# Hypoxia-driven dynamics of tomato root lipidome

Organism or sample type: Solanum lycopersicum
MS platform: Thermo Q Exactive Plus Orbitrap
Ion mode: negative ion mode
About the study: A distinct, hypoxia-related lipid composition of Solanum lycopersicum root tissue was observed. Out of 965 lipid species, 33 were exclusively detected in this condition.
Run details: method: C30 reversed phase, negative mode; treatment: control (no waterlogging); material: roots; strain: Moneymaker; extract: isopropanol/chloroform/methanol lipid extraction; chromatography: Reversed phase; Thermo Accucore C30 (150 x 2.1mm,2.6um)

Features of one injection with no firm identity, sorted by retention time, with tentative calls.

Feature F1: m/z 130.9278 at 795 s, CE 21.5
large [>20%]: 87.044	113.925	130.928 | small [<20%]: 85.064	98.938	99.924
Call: Reads as inorganic or metal-containing ion. The spectrum may be mixed.

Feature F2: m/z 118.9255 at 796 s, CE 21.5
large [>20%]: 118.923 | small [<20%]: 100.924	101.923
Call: Reads as inorganic or metal-containing ion. This scan alone may not settle the call. The spectrum may be mixed.

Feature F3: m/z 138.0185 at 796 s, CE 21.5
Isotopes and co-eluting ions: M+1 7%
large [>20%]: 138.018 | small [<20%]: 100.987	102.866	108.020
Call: Reads as inorganic or metal-containing ion. This scan alone may not settle the call.

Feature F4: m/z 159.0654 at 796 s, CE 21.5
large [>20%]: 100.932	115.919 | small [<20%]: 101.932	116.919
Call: Reads as inorganic or metal-containing ion. The spectrum may be mixed.

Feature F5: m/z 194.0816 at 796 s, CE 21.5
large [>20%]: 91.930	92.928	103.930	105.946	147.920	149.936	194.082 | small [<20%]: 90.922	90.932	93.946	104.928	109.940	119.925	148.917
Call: Reads as inorganic or metal-containing ion. The spectrum may be mixed.

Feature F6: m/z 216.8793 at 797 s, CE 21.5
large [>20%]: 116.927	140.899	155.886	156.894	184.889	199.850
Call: Reads as inorganic or metal-containing ion. The spectrum may be mixed.

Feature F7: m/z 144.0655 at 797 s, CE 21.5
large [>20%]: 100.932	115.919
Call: Reads as inorganic or metal-containing ion.

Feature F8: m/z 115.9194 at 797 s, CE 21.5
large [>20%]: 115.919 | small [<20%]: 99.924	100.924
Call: Reads as inorganic or metal-containing ion. This scan alone may not settle the call.

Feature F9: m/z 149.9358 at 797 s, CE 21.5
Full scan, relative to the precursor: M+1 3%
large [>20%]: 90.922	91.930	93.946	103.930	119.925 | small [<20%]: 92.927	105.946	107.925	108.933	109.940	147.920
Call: Reads as inorganic or metal-containing ion.

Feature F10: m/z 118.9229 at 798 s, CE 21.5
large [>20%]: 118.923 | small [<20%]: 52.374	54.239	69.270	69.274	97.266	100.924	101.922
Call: Reads as inorganic or metal-containing ion. This scan alone may not settle the call. The spectrum may be mixed.

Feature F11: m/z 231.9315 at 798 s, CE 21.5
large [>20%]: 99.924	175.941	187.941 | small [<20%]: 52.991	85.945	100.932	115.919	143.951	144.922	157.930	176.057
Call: Reads as inorganic or metal-containing ion.

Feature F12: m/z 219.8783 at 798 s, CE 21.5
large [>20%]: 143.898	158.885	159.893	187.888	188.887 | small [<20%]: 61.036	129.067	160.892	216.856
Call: Reads as inorganic or metal-containing ion.

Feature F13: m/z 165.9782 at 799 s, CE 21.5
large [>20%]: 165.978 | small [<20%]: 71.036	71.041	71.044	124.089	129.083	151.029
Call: Reads as inorganic or metal-containing ion. This scan alone may not settle the call.

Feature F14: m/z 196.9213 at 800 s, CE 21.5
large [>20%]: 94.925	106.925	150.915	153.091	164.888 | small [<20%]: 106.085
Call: Reads as inorganic or metal-containing ion.

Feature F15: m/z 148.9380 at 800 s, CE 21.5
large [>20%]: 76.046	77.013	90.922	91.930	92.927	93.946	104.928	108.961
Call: Reads as inorganic or metal-containing ion. The spectrum may be mixed.

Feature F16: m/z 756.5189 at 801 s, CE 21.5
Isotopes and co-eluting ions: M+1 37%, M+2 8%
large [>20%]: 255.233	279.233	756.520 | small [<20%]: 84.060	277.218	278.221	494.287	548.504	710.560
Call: Probably PE 36:3;O, C41H76NO9P, as [M-H]-.
Peak formulas, by exact mass: 756.520 C41H75NO9P- (precursor) | 548.504 C35H66NO3- | 279.233 C18H31O2- | 277.218 C18H29O2- | 255.233 C16H31O2-

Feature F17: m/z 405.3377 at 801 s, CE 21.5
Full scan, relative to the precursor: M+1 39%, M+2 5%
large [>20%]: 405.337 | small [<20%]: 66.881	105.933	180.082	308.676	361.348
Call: Likely formula C26H46O3 ([M-H]-, ion C26H45O3-).
Ranked candidates for C26H46O3 [M-H]-: 4-heptyl-2-methyl-2-(2-oxoethyl)hexadeca-10,13-dienoic acid, CCC=CCC=CCCCCCC(CCCCCCC)CC(C)(CC=O)C(=O)O (8%) | none of these (92%)
Peak formulas, by exact mass: 405.337 C26H45O3- (precursor) | 361.348 C25H45O- loss of CO2

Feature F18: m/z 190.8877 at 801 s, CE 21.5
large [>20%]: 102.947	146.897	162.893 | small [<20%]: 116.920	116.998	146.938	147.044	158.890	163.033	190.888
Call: Reads as inorganic or metal-containing ion. The spectrum may be mixed.

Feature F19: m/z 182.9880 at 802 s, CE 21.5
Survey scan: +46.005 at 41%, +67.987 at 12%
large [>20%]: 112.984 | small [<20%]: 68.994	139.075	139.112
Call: Reads as inorganic or metal-containing ion. This scan alone may not settle the call.

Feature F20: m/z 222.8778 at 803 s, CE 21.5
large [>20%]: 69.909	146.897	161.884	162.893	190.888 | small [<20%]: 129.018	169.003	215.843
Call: Reads as inorganic or metal-containing ion.

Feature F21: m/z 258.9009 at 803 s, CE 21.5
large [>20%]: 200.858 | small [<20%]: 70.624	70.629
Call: Reads as inorganic or metal-containing ion. This scan alone may not settle the call.

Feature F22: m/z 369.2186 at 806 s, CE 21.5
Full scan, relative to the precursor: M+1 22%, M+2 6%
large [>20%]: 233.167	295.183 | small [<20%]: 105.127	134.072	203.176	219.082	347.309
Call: Ion formula probably C22H29N2O3-. This scan alone may not settle the call.
Peak formulas, by exact mass: 295.183 C19H23N2O- loss of C3H6O2 | 233.167 C14H21N2O- | 203.176 C10H23N2O2-

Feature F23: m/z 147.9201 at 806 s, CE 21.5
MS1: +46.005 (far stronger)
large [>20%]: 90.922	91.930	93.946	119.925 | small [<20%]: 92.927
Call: Reads as inorganic or metal-containing ion.

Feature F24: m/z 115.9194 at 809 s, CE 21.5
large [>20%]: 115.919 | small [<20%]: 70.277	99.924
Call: Reads as inorganic or metal-containing ion. This scan alone may not settle the call.

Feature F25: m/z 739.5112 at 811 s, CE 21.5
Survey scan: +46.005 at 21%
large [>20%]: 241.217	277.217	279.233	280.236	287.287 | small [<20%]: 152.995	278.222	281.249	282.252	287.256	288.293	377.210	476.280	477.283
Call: Lipid PE 36:4 (C41H74NO8P, [M-H]-); chains and positions are not fixed. What was isolated is the M+1 isotope of that ion.

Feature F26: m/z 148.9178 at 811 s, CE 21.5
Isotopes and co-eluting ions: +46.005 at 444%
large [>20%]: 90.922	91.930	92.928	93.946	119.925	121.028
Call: Reads as inorganic or metal-containing ion.

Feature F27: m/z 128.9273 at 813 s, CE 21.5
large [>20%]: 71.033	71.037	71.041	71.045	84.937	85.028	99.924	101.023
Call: Reads as inorganic or metal-containing ion. This scan alone may not settle the call. The spectrum may be mixed.

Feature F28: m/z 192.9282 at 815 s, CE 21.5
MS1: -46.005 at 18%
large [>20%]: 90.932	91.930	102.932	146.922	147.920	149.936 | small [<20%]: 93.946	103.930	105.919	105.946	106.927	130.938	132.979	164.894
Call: Reads as inorganic or metal-containing ion.

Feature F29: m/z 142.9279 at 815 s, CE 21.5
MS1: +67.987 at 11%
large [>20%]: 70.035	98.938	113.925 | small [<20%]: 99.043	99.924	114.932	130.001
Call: Reads as inorganic or metal-containing ion.
